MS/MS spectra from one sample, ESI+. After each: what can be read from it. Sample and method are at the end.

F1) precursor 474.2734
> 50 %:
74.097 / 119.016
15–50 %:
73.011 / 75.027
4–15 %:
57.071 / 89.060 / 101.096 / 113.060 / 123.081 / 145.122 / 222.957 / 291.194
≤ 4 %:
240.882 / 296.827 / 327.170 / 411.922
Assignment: Low-mass fragments fit 101.096 C6H13O+, 89.060 C4H9O2+, 74.097 C4H12N+. Ranked ion formulas (unconfirmed): C20H44NO9S+ (69% of fragment height). Observed at 398 s.

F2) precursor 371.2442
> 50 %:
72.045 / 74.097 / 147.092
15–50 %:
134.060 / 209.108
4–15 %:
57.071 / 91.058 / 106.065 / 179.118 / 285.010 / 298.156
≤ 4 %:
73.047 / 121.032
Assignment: Low-mass fragments fit 147.092 C9H11N2+, 74.097 C4H12N+, 72.045 C3H6NO+. Ranked ion formulas (unconfirmed): C21H31N4O2+ (76% of fragment height). Observed at 403 s.

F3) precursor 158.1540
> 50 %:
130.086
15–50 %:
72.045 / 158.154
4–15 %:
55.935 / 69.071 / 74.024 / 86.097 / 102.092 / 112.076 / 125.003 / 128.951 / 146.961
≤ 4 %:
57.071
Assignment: Ion C9H20NO+, likely [M+H]+ of C9H19NO; structure open. Observed at 396 s.

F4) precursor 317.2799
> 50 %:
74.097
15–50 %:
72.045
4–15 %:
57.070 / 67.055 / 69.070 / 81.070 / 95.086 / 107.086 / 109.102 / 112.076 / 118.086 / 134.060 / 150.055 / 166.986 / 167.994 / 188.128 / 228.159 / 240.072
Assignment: Ion formula probably C17H37N2O3+. (p = 0.64). Observed at 406 s.
Peaks: 188.128 = C9H18NO3+; 118.086 = C5H12NO2+; 112.076 = C6H10NO+; 109.102 = C8H13+; 107.086 = C8H11+; 95.086 = C7H11+; 81.070 = C6H9+; 74.097 = C4H12N+; 72.045 = C3H6NO+; 69.070 = C5H9+; 67.055 = C5H7+; 57.070 = C4H9+

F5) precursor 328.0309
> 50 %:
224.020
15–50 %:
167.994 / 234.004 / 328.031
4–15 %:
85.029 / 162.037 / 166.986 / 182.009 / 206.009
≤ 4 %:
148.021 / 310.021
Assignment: Ranked ion formulas (unconfirmed): C13H14NO5S2+ (93% of fragment height); C9H12N3NaO7P+ (91% of fragment height). If right, neutral C13H13NO5S2, [M+H]+. Assuming C13H14NO5S2+: fragment formulas: 234.004 C11H8NOS2+, 224.020 C10H10NOS2+, 162.037 C9H8NS+, 85.029 C4H5O2+. Observed at 404 s.

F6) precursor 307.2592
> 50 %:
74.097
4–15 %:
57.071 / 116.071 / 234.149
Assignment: Ranked ion formulas (unconfirmed): C15H35N2O4+ (71% of fragment height). Assuming C15H35N2O4+: peaks explained: 116.071 C5H10NO2+, 74.097 C4H12N+, 57.071 C4H9+. Observed at 397 s.

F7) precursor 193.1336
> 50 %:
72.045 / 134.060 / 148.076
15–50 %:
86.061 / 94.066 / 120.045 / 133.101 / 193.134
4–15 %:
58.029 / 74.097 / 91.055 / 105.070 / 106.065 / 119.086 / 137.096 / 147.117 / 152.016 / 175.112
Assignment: Ion C11H17N2O+, likely [M+H]+ of C11H16N2O; structure open. (p = 0.84). Observed at 399 s.
Peaks: 193.134 = C11H17N2O+ precursor; 148.076 = C9H10NO+ loss of C2H7N; 137.096 = C9H13O+ loss of C2H4N2; 134.060 = C8H8NO+ loss of C3H9N; 133.101 = C10H13+ loss of CH4N2O; 120.045 = C7H6NO+ loss of C4H11N; 119.086 = C9H11+ loss of C2H6N2O; 106.065 = C7H8N+ loss of C4H9NO; 105.070 = C8H9+ loss of C3H8N2O; 94.066 = C6H8N+ loss of C5H9NO; 91.055 = C7H7+; 86.061 = C4H8NO+; 74.097 = C4H12N+; 72.045 = C3H6NO+; 58.029 = C2H4NO+

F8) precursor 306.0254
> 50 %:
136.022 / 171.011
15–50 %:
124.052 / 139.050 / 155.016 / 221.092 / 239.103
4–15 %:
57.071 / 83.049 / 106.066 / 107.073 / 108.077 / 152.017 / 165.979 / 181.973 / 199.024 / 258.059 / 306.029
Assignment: Ion formula probably C14H12NO3S2+. (p = 0.56). Observed at 404 s.
Peaks: 306.029 = C14H12NO3S2+ precursor; 258.059 = C14H12NO2S+ loss of OS; 181.973 = C7H4NOS2+; 171.011 = C7H7O3S+; 165.979 = C7H4NS2+; 155.016 = C7H7O2S+; 152.017 = C7H6NOS+; 136.022 = C7H6NS+; 124.052 = C7H8O2+•; 106.066 = C7H8N+; 83.049 = C5H7O+

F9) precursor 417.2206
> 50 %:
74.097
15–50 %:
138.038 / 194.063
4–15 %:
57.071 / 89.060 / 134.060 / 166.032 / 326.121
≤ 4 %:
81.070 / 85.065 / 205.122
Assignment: Low-mass fragments fit 74.097 C4H12N+. Ranked ion formulas (unconfirmed): C23H33N2O3S+ (70% of fragment height). Observed at 400 s.

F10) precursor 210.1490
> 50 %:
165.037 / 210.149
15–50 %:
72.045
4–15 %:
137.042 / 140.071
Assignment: Ion formula probably C12H20NO2+. Observed at 407 s.

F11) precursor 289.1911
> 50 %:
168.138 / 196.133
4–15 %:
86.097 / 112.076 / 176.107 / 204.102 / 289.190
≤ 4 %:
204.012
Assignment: Likely 6-oxo-N-phenyl-6-piperidin-1-ylhexanamide, O=C(CCCCC(=O)N1CCCCC1)Nc1ccccc1 (C17H24N2O2, [M+H]+). (p = 0.81). Observed at 404 s.
Peaks: 289.190 = C17H25N2O2+ precursor; 204.102 = C12H14NO2+ (piece *C(=O)CCCCC(=O)Nc1ccccc1); 196.133 = C11H18NO2+ (piece *C(=O)CCCCC(=O)N1CCCCC1); 176.107 = C11H14NO+ (piece *CCCCC(=O)Nc1ccccc1); 168.138 = C10H18NO+; 112.076 = C6H10NO+ (piece *C(=O)N1CCCCC1); 86.097 = C5H12N+ (piece *N1CCCCC1)
Ranked candidates for C17H24N2O2 [M+H]+: 6-oxo-N-phenyl-6-piperidin-1-ylhexanamide, O=C(CCCCC(=O)N1CCCCC1)Nc1ccccc1, p=0.81; none of these, p=0.19

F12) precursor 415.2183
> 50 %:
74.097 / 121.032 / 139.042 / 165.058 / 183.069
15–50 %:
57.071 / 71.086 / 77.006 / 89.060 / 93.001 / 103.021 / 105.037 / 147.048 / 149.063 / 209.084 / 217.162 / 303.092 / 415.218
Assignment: Low-mass fragments fit 89.060 C4H9O2+, 74.097 C4H12N+, 71.086 C5H11+. Possible markers: 89.060 (polyethylene glycol unit). Observed at 403 s.

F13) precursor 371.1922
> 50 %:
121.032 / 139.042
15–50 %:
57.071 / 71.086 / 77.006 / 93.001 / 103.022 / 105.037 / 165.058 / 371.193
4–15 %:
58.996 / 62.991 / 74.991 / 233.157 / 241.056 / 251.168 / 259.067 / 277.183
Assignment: Ion formula probably C16H35O5S2+. (p = 0.51). Observed at 397 s.
Peaks: 371.193 = C16H35O5S2+ precursor; 277.183 = C14H29O3S+ loss of C2H6O2S; 259.067 = C8H19O5S2+; 251.168 = C12H27O3S+; 241.056 = C8H17O4S2+; 233.157 = C12H25O2S+; 165.058 = C6H13O3S+; 139.042 = C4H11O3S+; 121.032 = C4H9O2S+; 105.037 = C4H9OS+; 103.022 = C4H7OS+; 93.001 = C2H5O2S+; 77.006 = C2H5OS+; 74.991 = C2H3OS+; 71.086 = C5H11+; 62.991 = CH3OS+; 58.996 = C2H3S+; 57.071 = C4H9+

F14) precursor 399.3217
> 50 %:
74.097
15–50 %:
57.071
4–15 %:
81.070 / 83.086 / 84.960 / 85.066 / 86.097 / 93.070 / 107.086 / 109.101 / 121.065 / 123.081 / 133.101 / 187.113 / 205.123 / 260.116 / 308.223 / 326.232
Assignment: Ion formula probably C22H43N2O4+. (p = 0.56). Observed at 402 s.
Peaks: 205.123 = C13H17O2+; 187.113 = C13H15O+; 133.101 = C10H13+; 123.081 = C8H11O+; 121.065 = C8H9O+; 109.101 = C8H13+; 107.086 = C8H11+; 93.070 = C7H9+; 86.097 = C5H12N+; 85.066 = C5H9O+; 83.086 = C6H11+; 81.070 = C6H9+; 74.097 = C4H12N+; 57.071 = C4H9+

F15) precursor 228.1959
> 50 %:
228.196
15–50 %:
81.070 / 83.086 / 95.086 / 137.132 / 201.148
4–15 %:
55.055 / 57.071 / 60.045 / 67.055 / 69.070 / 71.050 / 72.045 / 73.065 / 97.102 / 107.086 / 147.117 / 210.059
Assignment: Ion C13H26NO2+, likely [M+H]+ of C13H25NO2; structure open. (p = 0.83). Observed at 395 s.
Peaks: 228.196 = C13H26NO2+ precursor; 147.117 = C11H15+ loss of C2H11NO2; 137.132 = C10H17+ loss of C3H9NO2; 107.086 = C8H11+; 97.102 = C7H13+; 95.086 = C7H11+; 83.086 = C6H11+; 81.070 = C6H9+; 73.065 = C4H9O+; 72.045 = C3H6NO+; 71.050 = C4H7O+; 69.070 = C5H9+; 67.055 = C5H7+; 60.045 = C2H6NO+; 57.071 = C4H9+; 55.055 = C4H7+
Ranked candidates for C13H25NO2 [M+H]+: CC(=O)CCCCCCCCC(=O)N(C)C (in silico), p=0.12; none of these, p=0.88

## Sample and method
Acquired on: Q Exactive HF
Preparation in this study: Culture supernatant extracted by solid phase extraction (PPL); untargeted LC-MS/MS on Q Exactive HF.
Material: culture supernatant
Extract: solid phase extraction (PPL)
Dataset: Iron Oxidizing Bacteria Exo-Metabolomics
